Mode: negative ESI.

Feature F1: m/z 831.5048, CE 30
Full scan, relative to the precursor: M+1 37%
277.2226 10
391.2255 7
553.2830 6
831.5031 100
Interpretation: The ion is C43H76O13P-. RT 598 s.

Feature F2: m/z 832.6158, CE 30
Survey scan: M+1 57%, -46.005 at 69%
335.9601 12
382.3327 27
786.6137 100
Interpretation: The ion is C45H86NO12-. This scan alone may not settle the call. RT 614 s.

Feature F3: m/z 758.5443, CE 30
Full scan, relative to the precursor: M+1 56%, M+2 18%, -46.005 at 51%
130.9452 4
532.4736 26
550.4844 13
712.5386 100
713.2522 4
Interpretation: The ion is C41H76NO11-. RT 615 s.

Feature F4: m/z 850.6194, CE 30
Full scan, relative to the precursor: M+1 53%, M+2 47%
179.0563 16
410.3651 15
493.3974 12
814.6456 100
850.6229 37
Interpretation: Ion formula probably C46H89ClNO10-. RT 627 s.

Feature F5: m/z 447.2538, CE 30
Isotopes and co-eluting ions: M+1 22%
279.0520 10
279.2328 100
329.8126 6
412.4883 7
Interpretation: Likely formula C22H41O7P ([M-H]-, ion C22H40O7P-). This scan alone may not settle the call. (p = 0.90). RT 631 s.
Structure candidates for C22H41O7P [M-H]-, most likely first: CCCCCC=CCC=CCCCCCCCC(=O)OCC(O)COP(=O)(O)OC: 0.49; CCCCCC=CCC=CCCCCCCCC(=O)OC(CO)COP(=O)(O)OC (in silico): 0.05; other: 0.46

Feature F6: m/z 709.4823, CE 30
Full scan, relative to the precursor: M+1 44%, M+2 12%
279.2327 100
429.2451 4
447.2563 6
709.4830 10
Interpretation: [M-H]- of C40H71O8P; probably CCCCCC=CCC=CCCCCCCCC(=O)OCC(COP(=O)(O)OC)OC(=O)CCCCCCCC=CCC=CCCCCC or a near isomer. Likely class: Glycerophospholipids. (p = 0.72). RT 635 s.
Structure candidates for C40H71O8P [M-H]-, most likely first: CCCCC=CCC=CCCCCCCCC(=O)OCC(COP(=O)(O)OCC)OC(=O)CCCCCCCC=CCC=CCCCCC: 0.11; CCCCCC=CCC=CCCCCCCCC(=O)OCC(COP(=O)(O)OC)OC(=O)CCCCCCCC=CCC=CCCCCC: 0.09; CCCC=CCC=CCCCCCCCC(=O)OCC(COP(=O)(O)OCCC)OC(=O)CCCCCCCC=CCC=CCCCCC: 0.05; other: 0.75

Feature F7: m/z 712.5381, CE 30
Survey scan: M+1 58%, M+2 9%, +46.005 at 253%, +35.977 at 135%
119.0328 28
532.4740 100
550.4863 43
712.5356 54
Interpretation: Precursor loses C6H12O6 to 532.4740. Likely formula C40H75NO9 ([M-H]-, ion C40H74NO9-). This scan alone may not settle the call. (p = 0.83). RT 637 s.

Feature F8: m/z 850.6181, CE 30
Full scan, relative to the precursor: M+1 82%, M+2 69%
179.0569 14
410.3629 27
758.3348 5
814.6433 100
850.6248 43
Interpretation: Ion formula probably C46H89ClNO10-. RT 637 s.

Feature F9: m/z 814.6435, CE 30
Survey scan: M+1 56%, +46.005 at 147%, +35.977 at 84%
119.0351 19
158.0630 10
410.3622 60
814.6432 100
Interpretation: Tentatively the lipid HexCer 40:1;O4 (C46H89NO10, [M-H]-). This scan alone may not settle the call. (p = 0.67). RT 638 s.

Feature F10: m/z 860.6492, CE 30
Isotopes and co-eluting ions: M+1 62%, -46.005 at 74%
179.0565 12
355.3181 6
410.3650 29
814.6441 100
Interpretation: Ion formula probably C47H90NO12-. This scan alone may not settle the call. RT 647 s.

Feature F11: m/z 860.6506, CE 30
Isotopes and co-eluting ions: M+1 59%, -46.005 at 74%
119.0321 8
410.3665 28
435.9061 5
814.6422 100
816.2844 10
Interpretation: Precursor loses CH2O2 to 814.6422. The ion is C47H90NO12-. This scan alone may not settle the call. (p = 0.97). RT 658 s.

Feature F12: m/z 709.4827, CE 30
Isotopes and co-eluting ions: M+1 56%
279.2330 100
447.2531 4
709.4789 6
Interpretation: [M-H]- of C40H71O8P; probably CCCCCC=CCC=CCCCCCCCC(=O)OCC(COP(=O)(O)OC)OC(=O)CCCCCCCC=CCC=CCCCCC or a near isomer. Likely class: Glycerophospholipids. (p = 0.81). RT 666 s.
Structure candidates for C40H71O8P [M-H]-, most likely first: CCCCC=CCC=CCCCCCCCC(=O)OCC(COP(=O)(O)OCC)OC(=O)CCCCCCCC=CCC=CCCCCC: 0.30; CCCCCC=CCC=CCCCCCCCC(=O)OCC(COP(=O)(O)OC)OC(=O)CCCCCCCC=CCC=CCCCCC: 0.17; CCCC=CCC=CCCCCCCCC(=O)OCC(COP(=O)(O)OCCC)OC(=O)CCCCCCCC=CCC=CCCCCC: 0.10; other: 0.43

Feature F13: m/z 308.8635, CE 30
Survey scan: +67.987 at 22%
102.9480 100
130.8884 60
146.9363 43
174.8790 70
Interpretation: Reads as inorganic or metal-containing ion. (p = 0.80). RT 695 s.

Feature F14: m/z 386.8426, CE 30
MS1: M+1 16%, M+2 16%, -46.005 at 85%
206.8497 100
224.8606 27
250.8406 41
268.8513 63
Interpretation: Reads as inorganic or metal-containing ion. (p = 0.80). RT 707 s.

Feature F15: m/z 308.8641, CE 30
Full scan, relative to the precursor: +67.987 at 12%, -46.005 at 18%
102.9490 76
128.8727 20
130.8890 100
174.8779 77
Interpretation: Reads as inorganic or metal-containing ion. (p = 0.80). RT 716 s.

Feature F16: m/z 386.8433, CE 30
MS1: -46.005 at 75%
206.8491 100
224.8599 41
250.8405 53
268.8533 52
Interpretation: Reads as inorganic or metal-containing ion. (p = 0.80). RT 717 s.

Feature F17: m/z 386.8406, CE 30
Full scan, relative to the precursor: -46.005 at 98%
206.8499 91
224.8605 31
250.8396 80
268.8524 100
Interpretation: Reads as inorganic or metal-containing ion. (p = 0.80). RT 721 s.

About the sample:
Organism or sample type: Ipomoea batatas
MS platform: Shimadzu LCMS-9030
Study design: Leaf metabolite profiles of four sweet potato cultivars grown in a randomized block trial in South Africa were compared by untargeted LC-MS. The aim was to find biochemical differences between cultivars.
Run details: strain: Jane; extract: 80% methanol; method: reversed-phase C18, negative mode, Shimadzu LCMS-9030 qTOF; material: leaves; sample source: leaves Biological Replication
Dataset: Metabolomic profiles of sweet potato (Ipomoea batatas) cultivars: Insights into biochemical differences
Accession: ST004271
